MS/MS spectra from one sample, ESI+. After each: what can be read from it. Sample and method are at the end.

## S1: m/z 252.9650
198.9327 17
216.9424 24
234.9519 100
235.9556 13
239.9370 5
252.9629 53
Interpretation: Likely inorganic or metal-containing ion. (p = 0.80). Elutes at 236 s.

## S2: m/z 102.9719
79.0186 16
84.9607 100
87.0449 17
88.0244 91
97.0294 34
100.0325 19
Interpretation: Mass differences fit H2O to 84.9607. Elutes at 244 s.

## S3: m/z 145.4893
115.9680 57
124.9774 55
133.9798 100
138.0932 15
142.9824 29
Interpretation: Likely inorganic or metal-containing ion. (p = 0.80). Elutes at 244 s.

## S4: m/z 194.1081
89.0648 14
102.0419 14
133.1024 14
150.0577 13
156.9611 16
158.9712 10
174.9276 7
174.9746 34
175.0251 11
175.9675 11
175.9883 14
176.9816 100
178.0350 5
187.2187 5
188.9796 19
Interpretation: Likely inorganic or metal-containing ion. This scan alone may not settle the call. (p = 0.68). Elutes at 250 s.

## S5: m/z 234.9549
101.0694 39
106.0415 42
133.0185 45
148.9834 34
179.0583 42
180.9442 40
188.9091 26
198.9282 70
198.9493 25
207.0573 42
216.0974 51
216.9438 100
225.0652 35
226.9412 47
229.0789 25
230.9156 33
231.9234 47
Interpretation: Mass differences fit H2O to 216.9438. Elutes at 253 s.

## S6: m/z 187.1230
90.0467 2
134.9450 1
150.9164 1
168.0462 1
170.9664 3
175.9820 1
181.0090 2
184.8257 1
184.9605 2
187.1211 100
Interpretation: Tentative composition C10H16N2Na+. This ion alone may not settle the call. Elutes at 255 s.

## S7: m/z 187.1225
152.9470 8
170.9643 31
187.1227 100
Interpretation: The ion is C10H16N2Na+. This ion alone may not settle the call. Elutes at 257 s.

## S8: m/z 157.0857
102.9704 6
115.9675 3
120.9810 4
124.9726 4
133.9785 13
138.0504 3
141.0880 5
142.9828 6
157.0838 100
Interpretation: Likely inorganic or metal-containing ion. (p = 0.80). Elutes at 257 s.

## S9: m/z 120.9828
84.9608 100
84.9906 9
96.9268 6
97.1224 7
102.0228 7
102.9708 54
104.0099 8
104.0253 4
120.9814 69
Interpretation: Likely inorganic or metal-containing ion. This scan alone may not settle the call. (p = 0.67). Elutes at 258 s.

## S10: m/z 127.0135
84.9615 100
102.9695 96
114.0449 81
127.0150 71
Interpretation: Likely inorganic or metal-containing ion. This scan alone may not settle the call. (p = 0.76). Elutes at 261 s.

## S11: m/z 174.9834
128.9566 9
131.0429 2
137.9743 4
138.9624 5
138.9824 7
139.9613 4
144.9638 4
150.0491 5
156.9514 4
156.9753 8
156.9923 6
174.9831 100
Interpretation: Likely inorganic or metal-containing ion. This scan alone may not settle the call. (p = 0.78). Elutes at 265 s.

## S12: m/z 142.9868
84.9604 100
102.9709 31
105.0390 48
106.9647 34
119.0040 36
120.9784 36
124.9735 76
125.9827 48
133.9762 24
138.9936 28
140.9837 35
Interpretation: Likely inorganic or metal-containing ion. This scan alone may not settle the call. (p = 0.75). Elutes at 266 s.

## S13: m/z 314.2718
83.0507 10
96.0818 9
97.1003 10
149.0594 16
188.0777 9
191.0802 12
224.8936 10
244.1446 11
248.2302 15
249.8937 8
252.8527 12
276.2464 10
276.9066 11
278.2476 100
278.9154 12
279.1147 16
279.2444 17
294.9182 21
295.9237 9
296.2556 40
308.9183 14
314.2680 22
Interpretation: Tentative composition C18H36NO3+. Elutes at 270 s.

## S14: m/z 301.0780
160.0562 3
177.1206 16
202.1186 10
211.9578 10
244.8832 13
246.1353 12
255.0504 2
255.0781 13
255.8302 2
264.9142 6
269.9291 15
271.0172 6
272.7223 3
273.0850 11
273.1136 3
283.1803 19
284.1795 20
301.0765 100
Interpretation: Tentative composition C18H15NaOP+. This ion alone may not settle the call. Elutes at 270 s.

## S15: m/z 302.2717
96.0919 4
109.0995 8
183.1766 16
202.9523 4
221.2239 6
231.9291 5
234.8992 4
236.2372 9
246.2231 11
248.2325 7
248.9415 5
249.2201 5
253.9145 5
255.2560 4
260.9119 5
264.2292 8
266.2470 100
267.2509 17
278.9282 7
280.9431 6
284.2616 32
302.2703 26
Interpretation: Tentatively the lipid SPB 17:1;O3 (C17H35NO3, [M+H]+). (p = 0.63). Elutes at 272 s.
Assigned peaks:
- 109.0995 C8H13+ loss of C9H23NO3
- 183.1766 C12H23O+ loss of C5H13NO2
- 236.2372 C16H30N+ loss of CH6O3
- 249.2201 C17H29O+ loss of 2 H2O + NH3
- 266.2470 C17H32NO+ loss of 2 H2O
- 284.2616 C17H34NO2+ loss of H2O
- 302.2703 precursor

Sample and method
Sample origin: Homo sapiens
Instrument: maXis
Study design: Skin swabs from healthy women were analysed by LC-MS/MS to study chemical changes on facial skin relevant to a beauty product. Samples come from several skin sites (A and B series, sites 01-03) across panelists and plates, with blanks and a reference personal care product.
Method: C18 reverse phase, ESI positive, maXis
Clinical group: healthy
Extract: ethanol-water 1:1
Material: facial skin swab
Title: Shiseido skin samples
Tags: skin, beauty products
MassIVE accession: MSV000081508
